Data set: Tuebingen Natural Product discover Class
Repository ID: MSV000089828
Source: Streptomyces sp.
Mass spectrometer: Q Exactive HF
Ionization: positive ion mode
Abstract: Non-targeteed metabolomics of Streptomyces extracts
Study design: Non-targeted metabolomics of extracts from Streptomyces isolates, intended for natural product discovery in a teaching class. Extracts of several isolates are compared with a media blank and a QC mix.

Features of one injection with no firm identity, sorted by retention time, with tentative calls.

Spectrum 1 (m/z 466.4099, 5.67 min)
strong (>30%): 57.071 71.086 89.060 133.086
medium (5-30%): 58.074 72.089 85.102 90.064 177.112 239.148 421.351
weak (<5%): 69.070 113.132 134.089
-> Tentatively CCCCCCCCCCCCCCCOCCOCCOCCOCCOCCO or a related isomer (C25H52O6, [M+NH4]+). Likely class: Organooxygen compounds. Confidence 0.56.
Chance of each structure for C25H52O6 [M+NH4]+: CCCCCCCCCCCCCCCOCCOCCOCCOCCOCCO, p=0.56; other, p=0.44
Assigned peaks: m/z 57.071 C4H9+; m/z 69.070 C5H9+; m/z 71.086 C5H11+; m/z 85.102 C6H13+; m/z 113.132 C8H17+

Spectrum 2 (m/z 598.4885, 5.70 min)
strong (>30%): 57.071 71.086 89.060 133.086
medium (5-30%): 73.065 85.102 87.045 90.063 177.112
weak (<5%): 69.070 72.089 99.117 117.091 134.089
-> Tentatively CCCCCCCCCCCCCCCOCCOCCOCCOCCOCCOCCOCCOCCO or a related isomer (C31H64O9, [M+NH4]+). Likely class: Organooxygen compounds. Confidence 0.63.
Chance of each structure for C31H64O9 [M+NH4]+: CCCCCCCCCCCCCCCOCCOCCOCCOCCOCCOCCOCCOCCO, p=0.63; other, p=0.37
Assigned peaks: m/z 57.071 C4H9+; m/z 69.070 C5H9+; m/z 71.086 C5H11+; m/z 73.065 C4H9O+; m/z 85.102 C6H13+; m/z 87.045 C4H7O2+; m/z 99.117 C7H15+; m/z 117.091 C6H13O2+

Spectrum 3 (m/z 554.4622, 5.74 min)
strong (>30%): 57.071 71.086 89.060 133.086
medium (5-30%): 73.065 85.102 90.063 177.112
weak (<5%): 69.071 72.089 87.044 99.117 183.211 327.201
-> Tentatively CCCCCCCCCCCCCCCOCCOCCOCCOCCOCCOCCOCCO or a related isomer (C29H60O8, [M+NH4]+). Likely class: Organooxygen compounds. Confidence 0.64.
Chance of each structure for C29H60O8 [M+NH4]+: CCCCCCCCCCCCCCCOCCOCCOCCOCCOCCOCCOCCO, p=0.64; other, p=0.36
Assigned peaks: m/z 57.071 C4H9+; m/z 69.071 C5H9+; m/z 71.086 C5H11+; m/z 73.065 C4H9O+; m/z 85.102 C6H13+; m/z 87.044 C4H7O2+; m/z 99.117 C7H15+

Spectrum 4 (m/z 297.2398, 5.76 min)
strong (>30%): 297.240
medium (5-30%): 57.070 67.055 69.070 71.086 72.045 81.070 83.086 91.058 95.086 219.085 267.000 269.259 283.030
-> Composition C16H34NaO3+; not identified further. This ion alone may not settle the call.

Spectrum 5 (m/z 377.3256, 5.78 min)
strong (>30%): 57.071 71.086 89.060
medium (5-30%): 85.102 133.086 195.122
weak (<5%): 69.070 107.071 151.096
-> Tentatively 2-[2-[2-(2-tridecoxyethoxy)ethoxy]ethoxy]ethanol, CCCCCCCCCCCCCOCCOCCOCCOCCO or a related isomer (C21H44O5, [M+H]+). Likely class: Organooxygen compounds. Confidence 0.58.
Chance of each structure for C21H44O5 [M+H]+: 2-[2-[2-(2-tridecoxyethoxy)ethoxy]ethoxy]ethanol, CCCCCCCCCCCCCOCCOCCOCCOCCO, p=0.58; other, p=0.42
Assigned peaks: m/z 57.071 C4H9+; m/z 71.086 C5H11+; m/z 85.102 C6H13+; m/z 107.071 C4H11O3+; m/z 195.122 C8H19O5+

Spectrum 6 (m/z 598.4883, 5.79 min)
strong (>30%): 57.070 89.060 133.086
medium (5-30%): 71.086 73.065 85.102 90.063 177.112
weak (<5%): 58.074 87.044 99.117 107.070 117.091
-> Tentatively CCCCCCCCCCCCCCCOCCOCCOCCOCCOCCOCCOCCOCCO or a related isomer (C31H64O9, [M+NH4]+). Likely class: Organooxygen compounds. Confidence 0.64.
Chance of each structure for C31H64O9 [M+NH4]+: CCCCCCCCCCCCCCCOCCOCCOCCOCCOCCOCCOCCOCCO, p=0.64; other, p=0.36
Assigned peaks: m/z 57.070 C4H9+; m/z 71.086 C5H11+; m/z 73.065 C4H9O+; m/z 85.102 C6H13+; m/z 87.044 C4H7O2+

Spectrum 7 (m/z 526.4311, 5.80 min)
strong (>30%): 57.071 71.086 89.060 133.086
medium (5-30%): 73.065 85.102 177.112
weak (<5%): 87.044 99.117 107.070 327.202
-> Tentatively CCCCCCCCCCCCCOCCOCCOCCOCCOCCOCCOCCO or a related isomer (C27H56O8, [M+NH4]+). Likely class: Organooxygen compounds. Confidence 0.69.
Chance of each structure for C27H56O8 [M+NH4]+: CCCCCCCCCCCCCOCCOCCOCCOCCOCCOCCOCCO, p=0.69; CC(C)CCCCCCCCCCOCCOCCOCCOCCOCCOCCOCCO, p=0.04; other, p=0.27
Assigned peaks: m/z 57.071 C4H9+; m/z 71.086 C5H11+; m/z 73.065 C4H9O+; m/z 85.102 C6H13+

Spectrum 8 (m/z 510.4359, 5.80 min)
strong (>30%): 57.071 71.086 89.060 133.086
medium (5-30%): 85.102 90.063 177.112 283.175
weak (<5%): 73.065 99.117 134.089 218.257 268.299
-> Tentatively CCCCCCCCCCCCCCCOCCOCCOCCOCCOCCOCCO or a related isomer (C27H56O7, [M+NH4]+). Confidence 0.64.
Chance of each structure for C27H56O7 [M+NH4]+: CCCCCCCCCCCCCCCOCCOCCOCCOCCOCCOCCO, p=0.64; other, p=0.36
Assigned peaks: m/z 57.071 C4H9+; m/z 71.086 C5H11+; m/z 73.065 C4H9O+; m/z 85.102 C6H13+; m/z 283.175 C12H27O7+

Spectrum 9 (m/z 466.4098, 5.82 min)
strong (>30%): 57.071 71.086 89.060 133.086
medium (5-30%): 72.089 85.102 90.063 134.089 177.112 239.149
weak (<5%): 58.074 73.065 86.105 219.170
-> Tentatively CCCCCCCCCCCCCCCOCCOCCOCCOCCOCCO or a related isomer (C25H52O6, [M+NH4]+). Likely class: Organooxygen compounds. Confidence 0.56.
Chance of each structure for C25H52O6 [M+NH4]+: CCCCCCCCCCCCCCCOCCOCCOCCOCCOCCO, p=0.56; other, p=0.44
Assigned peaks: m/z 57.071 C4H9+; m/z 71.086 C5H11+; m/z 73.065 C4H9O+; m/z 85.102 C6H13+; m/z 239.149 C10H23O6+

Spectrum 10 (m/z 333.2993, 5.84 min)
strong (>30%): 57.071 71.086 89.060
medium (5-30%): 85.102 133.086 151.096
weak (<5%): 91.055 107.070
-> Tentatively 2-[2-(2-tridecoxyethoxy)ethoxy]ethanol, CCCCCCCCCCCCCOCCOCCOCCO or a related isomer (C19H40O4, [M+H]+). Likely class: Organooxygen compounds. Confidence 0.64.
Chance of each structure for C19H40O4 [M+H]+: 2-[2-(2-tridecoxyethoxy)ethoxy]ethanol, CCCCCCCCCCCCCOCCOCCOCCO, p=0.64; 2-[2-[2-(11-methyldodecoxy)ethoxy]ethoxy]ethanol, CC(C)CCCCCCCCCCOCCOCCOCCO, p=0.04; other, p=0.32
Assigned peaks: m/z 57.071 C4H9+; m/z 71.086 C5H11+; m/z 85.102 C6H13+; m/z 91.055 C7H7+; m/z 107.070 C4H11O3+; m/z 151.096 C6H15O4+

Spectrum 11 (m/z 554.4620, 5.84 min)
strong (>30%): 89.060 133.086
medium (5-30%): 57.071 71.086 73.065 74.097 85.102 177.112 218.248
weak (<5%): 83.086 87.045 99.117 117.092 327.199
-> Tentatively CCCCCCCCCCCCCCCOCCOCCOCCOCCOCCOCCOCCO or a related isomer (C29H60O8, [M+NH4]+). Likely class: Organooxygen compounds. Confidence 0.64.
Chance of each structure for C29H60O8 [M+NH4]+: CCCCCCCCCCCCCCCOCCOCCOCCOCCOCCOCCOCCO, p=0.64; other, p=0.36
Assigned peaks: m/z 57.071 C4H9+; m/z 71.086 C5H11+; m/z 73.065 C4H9O+; m/z 85.102 C6H13+; m/z 87.045 C4H7O2+

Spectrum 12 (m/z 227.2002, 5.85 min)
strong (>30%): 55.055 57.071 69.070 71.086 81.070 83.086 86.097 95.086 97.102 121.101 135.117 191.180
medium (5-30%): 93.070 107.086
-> Neutral losses: 2 H2O to 191.180. By mass alone: 97.102 C7H13+, 95.086 C7H11+, 83.086 C6H11+, 81.070 C6H9+, 71.086 C5H11+, 69.070 C5H9+. No confident formula. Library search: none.

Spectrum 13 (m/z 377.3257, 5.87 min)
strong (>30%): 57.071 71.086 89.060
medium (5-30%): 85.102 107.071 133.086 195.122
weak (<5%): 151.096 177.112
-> Tentatively 2-[2-[2-(2-tridecoxyethoxy)ethoxy]ethoxy]ethanol, CCCCCCCCCCCCCOCCOCCOCCOCCO or a related isomer (C21H44O5, [M+H]+). Likely class: Organooxygen compounds. Confidence 0.58.
Chance of each structure for C21H44O5 [M+H]+: 2-[2-[2-(2-tridecoxyethoxy)ethoxy]ethoxy]ethanol, CCCCCCCCCCCCCOCCOCCOCCOCCO, p=0.58; other, p=0.42
Assigned peaks: m/z 57.071 C4H9+; m/z 71.086 C5H11+; m/z 85.102 C6H13+; m/z 107.071 C4H11O3+; m/z 195.122 C8H19O5+

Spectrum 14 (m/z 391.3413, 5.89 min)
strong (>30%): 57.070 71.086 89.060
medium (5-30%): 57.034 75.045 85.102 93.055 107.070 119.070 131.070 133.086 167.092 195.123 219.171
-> Tentatively 2-[2-[2-(2-tetradecoxyethoxy)ethoxy]ethoxy]ethanol, CCCCCCCCCCCCCCOCCOCCOCCOCCO or a related isomer (C22H46O5, [M+H]+). Likely class: Organooxygen compounds. Confidence 0.63.
Chance of each structure for C22H46O5 [M+H]+: 2-[2-[2-(2-tetradecoxyethoxy)ethoxy]ethoxy]ethanol, CCCCCCCCCCCCCCOCCOCCOCCOCCO, p=0.63; other, p=0.37
Assigned peaks: m/z 57.034 C3H5O+; m/z 57.070 C4H9+; m/z 71.086 C5H11+; m/z 75.045 C3H7O2+; m/z 85.102 C6H13+; m/z 93.055 C3H9O3+; m/z 107.070 C4H11O3+; m/z 119.070 C5H11O3+; m/z 131.070 C6H11O3+; m/z 167.092 C6H15O5+; m/z 195.123 C8H19O5+

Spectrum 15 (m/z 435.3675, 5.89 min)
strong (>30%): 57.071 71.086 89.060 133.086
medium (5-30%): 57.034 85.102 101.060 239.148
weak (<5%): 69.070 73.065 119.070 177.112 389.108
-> Tentatively CCCCCCCCCCCCCCOCCOCCOCCOCCOCCO or a related isomer (C24H50O6, [M+H]+). Likely class: Organooxygen compounds. Confidence 0.53.
Chance of each structure for C24H50O6 [M+H]+: CCCCCCCCCCCCCCOCCOCCOCCOCCOCCO, p=0.53; other, p=0.47
Assigned peaks: m/z 57.034 C3H5O+; m/z 57.071 C4H9+; m/z 71.086 C5H11+; m/z 85.102 C6H13+; m/z 101.060 C5H9O2+; m/z 119.070 C5H11O3+

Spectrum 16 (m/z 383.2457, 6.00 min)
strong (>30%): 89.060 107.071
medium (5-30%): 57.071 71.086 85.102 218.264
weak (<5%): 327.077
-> Tentatively 2-(2-tetradecoxyethoxy)ethyl hydrogen sulfate, CCCCCCCCCCCCCCOCCOCCOS(=O)(=O)O or a related isomer (C18H38O6S, [M+H]+). Likely class: Organic sulfuric acids and derivatives. Confidence 0.65.
Chance of each structure for C18H38O6S [M+H]+: 2-(2-tetradecoxyethoxy)ethyl hydrogen sulfate, CCCCCCCCCCCCCCOCCOCCOS(=O)(=O)O, p=0.65; other, p=0.35
Assigned peaks: m/z 57.071 C4H9+; m/z 71.086 C5H11+; m/z 85.102 C6H13+; m/z 89.060 C4H9O2+; m/z 107.071 C4H11O3+

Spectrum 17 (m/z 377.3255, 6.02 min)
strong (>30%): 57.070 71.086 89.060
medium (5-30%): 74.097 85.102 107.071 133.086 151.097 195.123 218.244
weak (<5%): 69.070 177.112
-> Tentatively 2-[2-[2-(2-tridecoxyethoxy)ethoxy]ethoxy]ethanol, CCCCCCCCCCCCCOCCOCCOCCOCCO or a related isomer (C21H44O5, [M+H]+). Confidence 0.58.
Chance of each structure for C21H44O5 [M+H]+: 2-[2-[2-(2-tridecoxyethoxy)ethoxy]ethoxy]ethanol, CCCCCCCCCCCCCOCCOCCOCCOCCO, p=0.58; other, p=0.42
Assigned peaks: m/z 57.070 C4H9+; m/z 69.070 C5H9+; m/z 71.086 C5H11+; m/z 85.102 C6H13+; m/z 107.071 C4H11O3+; m/z 151.097 C6H15O4+; m/z 195.123 C8H19O5+

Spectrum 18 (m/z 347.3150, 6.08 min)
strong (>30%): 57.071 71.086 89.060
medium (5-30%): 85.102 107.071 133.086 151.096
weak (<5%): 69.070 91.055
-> [M+H]+ of C20H42O4; probably 2-[2-(2-tetradecoxyethoxy)ethoxy]ethanol, CCCCCCCCCCCCCCOCCOCCOCCO or a near isomer. Likely class: Organooxygen compounds. Confidence 0.71.
Chance of each structure for C20H42O4 [M+H]+: 2-[2-(2-tetradecoxyethoxy)ethoxy]ethanol, CCCCCCCCCCCCCCOCCOCCOCCO, p=0.71; other, p=0.29
Assigned peaks: m/z 57.071 C4H9+; m/z 71.086 C5H11+; m/z 85.102 C6H13+; m/z 91.055 C7H7+; m/z 107.071 C4H11O3+; m/z 151.096 C6H15O4+

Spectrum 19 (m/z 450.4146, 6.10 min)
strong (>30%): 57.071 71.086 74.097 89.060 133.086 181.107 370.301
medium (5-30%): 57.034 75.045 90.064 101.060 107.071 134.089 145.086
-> Best ion formula, uncertain: C25H56NO5+. Confidence 0.82.
Assigned peaks: m/z 57.034 C3H5O+; m/z 57.071 C4H9+; m/z 71.086 C5H11+; m/z 75.045 C3H7O2+; m/z 101.060 C5H9O2+; m/z 107.071 C4H11O3+; m/z 145.086 C7H13O3+; m/z 181.107 C7H17O5+

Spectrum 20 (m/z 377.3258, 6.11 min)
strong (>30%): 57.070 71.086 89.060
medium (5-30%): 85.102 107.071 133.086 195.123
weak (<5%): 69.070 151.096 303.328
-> Tentatively 2-[2-[2-(2-tridecoxyethoxy)ethoxy]ethoxy]ethanol, CCCCCCCCCCCCCOCCOCCOCCOCCO or a related isomer (C21H44O5, [M+H]+). Likely class: Organooxygen compounds. Confidence 0.58.
Chance of each structure for C21H44O5 [M+H]+: 2-[2-[2-(2-tridecoxyethoxy)ethoxy]ethoxy]ethanol, CCCCCCCCCCCCCOCCOCCOCCOCCO, p=0.58; other, p=0.42
Assigned peaks: m/z 57.070 C4H9+; m/z 71.086 C5H11+; m/z 85.102 C6H13+; m/z 107.071 C4H11O3+; m/z 195.123 C8H19O5+

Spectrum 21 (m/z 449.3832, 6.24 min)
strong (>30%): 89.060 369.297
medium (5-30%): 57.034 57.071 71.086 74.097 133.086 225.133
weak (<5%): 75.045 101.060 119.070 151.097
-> Best ion formula, uncertain: C25H53O6+. This ion alone may not settle the call.

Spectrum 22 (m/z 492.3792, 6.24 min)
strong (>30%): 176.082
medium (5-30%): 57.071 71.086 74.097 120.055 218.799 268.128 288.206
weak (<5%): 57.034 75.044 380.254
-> By mass alone: 74.097 C4H12N+, 71.086 C5H11+. No confident formula. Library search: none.

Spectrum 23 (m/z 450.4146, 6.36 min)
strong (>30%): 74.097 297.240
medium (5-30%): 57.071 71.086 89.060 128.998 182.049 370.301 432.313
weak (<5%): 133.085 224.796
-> Best ion formula, uncertain: C25H56NO5+. This scan alone may not settle the call. Confidence 0.81.
Assigned peaks: m/z 57.071 C4H9+; m/z 71.086 C5H11+

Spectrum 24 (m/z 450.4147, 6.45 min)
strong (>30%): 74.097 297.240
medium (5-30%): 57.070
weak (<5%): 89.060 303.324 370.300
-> By mass alone: 74.097 C4H12N+, 57.070 C4H9+. No confident formula. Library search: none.

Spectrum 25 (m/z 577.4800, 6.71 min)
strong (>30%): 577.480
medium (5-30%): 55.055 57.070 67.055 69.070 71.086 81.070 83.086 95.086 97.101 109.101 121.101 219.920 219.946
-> By mass alone: 121.101 C9H13+, 109.101 C8H13+, 97.101 C7H13+, 95.086 C7H11+, 83.086 C6H11+, 81.070 C6H9+, 71.086 C5H11+, 69.070 C5H9+, 67.055 C5H7+, 57.070 C4H9+. Tentative formulas, best first: C34H66NaO5+ 0.24. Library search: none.

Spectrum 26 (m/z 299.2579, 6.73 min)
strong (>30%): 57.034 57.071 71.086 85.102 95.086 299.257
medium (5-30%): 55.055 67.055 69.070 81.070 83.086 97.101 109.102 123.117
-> Likely the lipid MG 15:0 (C18H36O4, [M+H-H2O]+). Confidence 0.81.
Assigned peaks: m/z 55.055 C4H7+; m/z 57.034 C3H5O+; m/z 57.071 C4H9+; m/z 67.055 C5H7+; m/z 69.070 C5H9+; m/z 71.086 C5H11+; m/z 81.070 C6H9+; m/z 83.086 C6H11+; m/z 85.102 C6H13+; m/z 95.086 C7H11+; m/z 97.101 C7H13+; m/z 109.102 C8H13+; m/z 123.117 C9H15+; m/z 299.257 C18H35O3+ precursor

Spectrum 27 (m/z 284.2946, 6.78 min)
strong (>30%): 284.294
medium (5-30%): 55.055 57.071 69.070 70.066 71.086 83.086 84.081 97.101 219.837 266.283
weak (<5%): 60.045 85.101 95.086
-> C18H38NO+; most likely C18H37NO as [M+H]+. No structure assigned. Confidence 0.89.
Chance of each structure for C18H37NO [M+H]+: N-octadecylidenehydroxylamine, CCCCCCCCCCCCCCCCCC=NO, p=0.18; other, p=0.82
Assigned peaks: m/z 55.055 C4H7+; m/z 57.071 C4H9+; m/z 60.045 C2H6NO+; m/z 69.070 C5H9+; m/z 70.066 C4H8N+; m/z 71.086 C5H11+; m/z 83.086 C6H11+; m/z 84.081 C5H10N+; m/z 85.101 C6H13+; m/z 95.086 C7H11+; m/z 97.101 C7H13+; m/z 284.294 C18H38NO+ precursor

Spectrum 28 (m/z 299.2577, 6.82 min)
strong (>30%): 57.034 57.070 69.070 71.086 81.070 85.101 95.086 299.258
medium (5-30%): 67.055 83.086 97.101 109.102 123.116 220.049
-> Likely the lipid MG 15:0 (C18H36O4, [M+H-H2O]+). Confidence 0.81.
Assigned peaks: m/z 57.034 C3H5O+; m/z 57.070 C4H9+; m/z 67.055 C5H7+; m/z 69.070 C5H9+; m/z 71.086 C5H11+; m/z 81.070 C6H9+; m/z 83.086 C6H11+; m/z 85.101 C6H13+; m/z 95.086 C7H11+; m/z 97.101 C7H13+; m/z 109.102 C8H13+; m/z 123.116 C9H15+; m/z 299.258 C18H35O3+ precursor

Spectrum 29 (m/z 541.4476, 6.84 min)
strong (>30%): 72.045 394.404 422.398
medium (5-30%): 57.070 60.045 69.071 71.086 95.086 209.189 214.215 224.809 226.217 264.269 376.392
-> By mass alone: 95.086 C7H11+, 72.045 C3H6NO+, 71.086 C5H11+, 60.045 C2H6NO+, 57.070 C4H9+. No confident formula. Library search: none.
